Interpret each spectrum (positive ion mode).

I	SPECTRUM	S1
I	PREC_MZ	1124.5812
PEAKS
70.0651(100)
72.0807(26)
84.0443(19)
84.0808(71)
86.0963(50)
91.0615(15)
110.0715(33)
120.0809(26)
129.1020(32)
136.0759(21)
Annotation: Small ions: 110.0715 C5H8N3+, 86.0963 C5H12N+, 84.0808 C5H10N+, 84.0443 C4H6NO+, 72.0807 C4H10N+, 70.0651 C4H8N+. Commonly read as 110.0715 (histidine immonium), 86.0963 (leucine or isoleucine immonium), 84.0808 (lysine or pipecolate immonium), though other structures fit. Elutes at 4.8 min.

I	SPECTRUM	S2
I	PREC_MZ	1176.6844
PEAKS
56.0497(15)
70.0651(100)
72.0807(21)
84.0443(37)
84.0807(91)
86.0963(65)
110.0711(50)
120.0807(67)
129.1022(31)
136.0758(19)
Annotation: Small ions: 110.0711 C5H8N3+, 86.0963 C5H12N+, 84.0807 C5H10N+, 84.0443 C4H6NO+, 72.0807 C4H10N+, 70.0651 C4H8N+, 56.0497 C3H6N+. Commonly read as 110.0711 (histidine immonium), 86.0963 (leucine or isoleucine immonium), 84.0807 (lysine or pipecolate immonium), though other structures fit. Elutes at 4.8 min.

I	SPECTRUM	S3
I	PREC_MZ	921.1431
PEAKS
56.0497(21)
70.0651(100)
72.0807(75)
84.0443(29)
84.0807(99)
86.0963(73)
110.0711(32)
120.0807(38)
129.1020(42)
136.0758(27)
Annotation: Small ions: 110.0711 C5H8N3+, 86.0963 C5H12N+, 84.0807 C5H10N+, 84.0443 C4H6NO+, 72.0807 C4H10N+, 70.0651 C4H8N+, 56.0497 C3H6N+. Commonly read as 110.0711 (histidine immonium), 86.0963 (leucine or isoleucine immonium), 84.0807 (lysine or pipecolate immonium), though other structures fit. Elutes at 4.8 min.

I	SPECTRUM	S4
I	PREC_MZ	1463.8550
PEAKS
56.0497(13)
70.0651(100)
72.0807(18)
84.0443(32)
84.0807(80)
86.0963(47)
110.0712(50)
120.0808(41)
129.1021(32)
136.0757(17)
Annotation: Ion formula probably C72H115N14O18+. Another ion of the same compound would help confirm this. Elutes at 4.9 min.
Peaks: 110.0712 C5H8N3+; 86.0963 C5H12N+; 84.0807 C5H10N+; 84.0443 C4H6NO+; 72.0807 C4H10N+; 70.0651 C4H8N+; 56.0497 C3H6N+

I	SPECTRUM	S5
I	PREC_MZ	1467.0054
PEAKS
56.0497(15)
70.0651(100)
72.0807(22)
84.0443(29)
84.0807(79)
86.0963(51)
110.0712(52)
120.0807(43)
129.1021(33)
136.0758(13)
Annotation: Small ions: 110.0712 C5H8N3+, 86.0963 C5H12N+, 84.0807 C5H10N+, 84.0443 C4H6NO+, 72.0807 C4H10N+, 70.0651 C4H8N+, 56.0497 C3H6N+. Commonly read as 110.0712 (histidine immonium), 86.0963 (leucine or isoleucine immonium), 84.0807 (lysine or pipecolate immonium), though other structures fit. Elutes at 4.8 min.

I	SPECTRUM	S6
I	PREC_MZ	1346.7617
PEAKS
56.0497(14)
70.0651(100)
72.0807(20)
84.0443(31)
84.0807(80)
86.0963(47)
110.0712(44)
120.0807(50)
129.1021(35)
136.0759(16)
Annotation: Small ions: 110.0712 C5H8N3+, 86.0963 C5H12N+, 84.0807 C5H10N+, 84.0443 C4H6NO+, 72.0807 C4H10N+, 70.0651 C4H8N+, 56.0497 C3H6N+. Commonly read as 110.0712 (histidine immonium), 86.0963 (leucine or isoleucine immonium), 84.0807 (lysine or pipecolate immonium), though other structures fit. Elutes at 4.9 min.

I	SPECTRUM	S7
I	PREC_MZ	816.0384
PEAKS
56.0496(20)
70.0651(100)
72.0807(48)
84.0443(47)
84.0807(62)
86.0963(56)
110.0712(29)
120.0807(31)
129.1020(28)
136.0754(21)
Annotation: Small ions: 110.0712 C5H8N3+, 86.0963 C5H12N+, 84.0807 C5H10N+, 84.0443 C4H6NO+, 72.0807 C4H10N+, 70.0651 C4H8N+, 56.0496 C3H6N+. Commonly read as 110.0712 (histidine immonium), 86.0963 (leucine or isoleucine immonium), 84.0807 (lysine or pipecolate immonium), though other structures fit. Elutes at 4.8 min.

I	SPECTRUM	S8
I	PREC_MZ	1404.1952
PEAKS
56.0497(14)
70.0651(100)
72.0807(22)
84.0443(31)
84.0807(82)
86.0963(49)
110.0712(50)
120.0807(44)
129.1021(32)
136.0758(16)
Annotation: Small ions: 110.0712 C5H8N3+, 86.0963 C5H12N+, 84.0807 C5H10N+, 84.0443 C4H6NO+, 72.0807 C4H10N+, 70.0651 C4H8N+, 56.0497 C3H6N+. Commonly read as 110.0712 (histidine immonium), 86.0963 (leucine or isoleucine immonium), 84.0807 (lysine or pipecolate immonium), though other structures fit. Elutes at 4.8 min.

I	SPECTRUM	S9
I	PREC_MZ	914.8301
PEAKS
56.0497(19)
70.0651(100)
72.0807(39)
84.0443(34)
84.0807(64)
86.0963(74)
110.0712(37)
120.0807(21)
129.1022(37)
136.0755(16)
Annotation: Small ions: 110.0712 C5H8N3+, 86.0963 C5H12N+, 84.0807 C5H10N+, 84.0443 C4H6NO+, 72.0807 C4H10N+, 70.0651 C4H8N+, 56.0497 C3H6N+. Commonly read as 110.0712 (histidine immonium), 86.0963 (leucine or isoleucine immonium), 84.0807 (lysine or pipecolate immonium), though other structures fit. Elutes at 4.8 min.

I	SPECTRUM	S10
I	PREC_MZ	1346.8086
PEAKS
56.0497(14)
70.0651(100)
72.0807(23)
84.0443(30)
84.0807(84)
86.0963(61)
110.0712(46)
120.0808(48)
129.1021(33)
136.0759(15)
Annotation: Small ions: 110.0712 C5H8N3+, 86.0963 C5H12N+, 84.0807 C5H10N+, 84.0443 C4H6NO+, 72.0807 C4H10N+, 70.0651 C4H8N+, 56.0497 C3H6N+. Commonly read as 110.0712 (histidine immonium), 86.0963 (leucine or isoleucine immonium), 84.0807 (lysine or pipecolate immonium), though other structures fit. Elutes at 4.9 min.

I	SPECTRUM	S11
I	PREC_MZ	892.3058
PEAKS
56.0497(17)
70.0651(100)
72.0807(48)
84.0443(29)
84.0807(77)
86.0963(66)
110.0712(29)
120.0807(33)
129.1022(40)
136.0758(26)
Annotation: Small ions: 110.0712 C5H8N3+, 86.0963 C5H12N+, 84.0807 C5H10N+, 84.0443 C4H6NO+, 72.0807 C4H10N+, 70.0651 C4H8N+, 56.0497 C3H6N+. Commonly read as 110.0712 (histidine immonium), 86.0963 (leucine or isoleucine immonium), 84.0807 (lysine or pipecolate immonium), though other structures fit. Elutes at 4.8 min.

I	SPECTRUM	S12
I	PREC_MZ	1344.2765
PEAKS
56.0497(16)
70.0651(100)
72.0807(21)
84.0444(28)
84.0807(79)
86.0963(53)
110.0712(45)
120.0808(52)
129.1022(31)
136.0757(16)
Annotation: Small ions: 110.0712 C5H8N3+, 86.0963 C5H12N+, 84.0807 C5H10N+, 84.0444 C4H6NO+, 72.0807 C4H10N+, 70.0651 C4H8N+, 56.0497 C3H6N+. Commonly read as 110.0712 (histidine immonium), 86.0963 (leucine or isoleucine immonium), 84.0807 (lysine or pipecolate immonium), though other structures fit. Elutes at 4.8 min.

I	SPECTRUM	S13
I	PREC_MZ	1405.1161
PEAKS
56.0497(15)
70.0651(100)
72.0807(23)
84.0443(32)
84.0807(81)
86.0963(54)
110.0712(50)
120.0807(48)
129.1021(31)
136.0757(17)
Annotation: Small ions: 110.0712 C5H8N3+, 86.0963 C5H12N+, 84.0807 C5H10N+, 84.0443 C4H6NO+, 72.0807 C4H10N+, 70.0651 C4H8N+, 56.0497 C3H6N+. Commonly read as 110.0712 (histidine immonium), 86.0963 (leucine or isoleucine immonium), 84.0807 (lysine or pipecolate immonium), though other structures fit. Elutes at 4.8 min.

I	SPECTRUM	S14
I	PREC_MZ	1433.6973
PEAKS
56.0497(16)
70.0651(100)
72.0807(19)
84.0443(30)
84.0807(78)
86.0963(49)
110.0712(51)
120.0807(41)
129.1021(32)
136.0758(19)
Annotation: Small ions: 110.0712 C5H8N3+, 86.0963 C5H12N+, 84.0807 C5H10N+, 84.0443 C4H6NO+, 72.0807 C4H10N+, 70.0651 C4H8N+, 56.0497 C3H6N+. Commonly read as 110.0712 (histidine immonium), 86.0963 (leucine or isoleucine immonium), 84.0807 (lysine or pipecolate immonium), though other structures fit. Elutes at 4.9 min.

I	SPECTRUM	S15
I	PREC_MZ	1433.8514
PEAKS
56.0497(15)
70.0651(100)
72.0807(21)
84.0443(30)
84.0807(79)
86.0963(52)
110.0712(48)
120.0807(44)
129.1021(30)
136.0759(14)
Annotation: Small ions: 110.0712 C5H8N3+, 86.0963 C5H12N+, 84.0807 C5H10N+, 84.0443 C4H6NO+, 72.0807 C4H10N+, 70.0651 C4H8N+, 56.0497 C3H6N+. Commonly read as 110.0712 (histidine immonium), 86.0963 (leucine or isoleucine immonium), 84.0807 (lysine or pipecolate immonium), though other structures fit. Elutes at 4.8 min.

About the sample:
Organism or sample type: Mus musculus
Mass spectrometer: Q Exactive
Study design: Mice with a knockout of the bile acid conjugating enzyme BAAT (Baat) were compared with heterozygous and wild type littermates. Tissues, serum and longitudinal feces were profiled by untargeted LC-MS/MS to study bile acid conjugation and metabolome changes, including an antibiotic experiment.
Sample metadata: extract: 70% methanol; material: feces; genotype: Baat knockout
Study: BAAT knockout mouse metabolome
MassIVE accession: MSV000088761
